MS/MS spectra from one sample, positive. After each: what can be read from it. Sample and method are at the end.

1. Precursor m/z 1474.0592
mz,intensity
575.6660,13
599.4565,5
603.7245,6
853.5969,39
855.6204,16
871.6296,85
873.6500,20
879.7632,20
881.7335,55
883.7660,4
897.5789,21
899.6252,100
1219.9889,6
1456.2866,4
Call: Ion formula probably C81H152NO17P2+. The selected precursor is its M+1 isotope peak. RT 67.3 min.

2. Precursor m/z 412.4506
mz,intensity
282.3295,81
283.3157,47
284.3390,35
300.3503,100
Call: The ion is C27H58NO+. A better scan would help confirm this. Much of the strong signal is not assigned to this ion. RT 67.2 min.

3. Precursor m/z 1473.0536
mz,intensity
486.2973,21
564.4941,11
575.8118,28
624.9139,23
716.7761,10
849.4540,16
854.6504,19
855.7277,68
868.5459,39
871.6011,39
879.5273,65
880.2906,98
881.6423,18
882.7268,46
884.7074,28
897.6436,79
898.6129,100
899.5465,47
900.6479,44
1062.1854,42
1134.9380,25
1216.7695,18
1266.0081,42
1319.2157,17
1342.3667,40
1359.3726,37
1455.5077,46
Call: Ion formula probably C81H152NO17P2+. Much of the strong signal is not assigned to this ion. RT 67.3 min.

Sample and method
Organism or sample type: Homo sapiens
Instrument: LTQ Orbitrap Velos
This injection: treatment: mock infection (no virus); time: 48 h; method: lipidomics LC-MS/MS, positive mode, HSS T3, LTQ Orbitrap Velos; material: primary lung fibroblasts
Dataset: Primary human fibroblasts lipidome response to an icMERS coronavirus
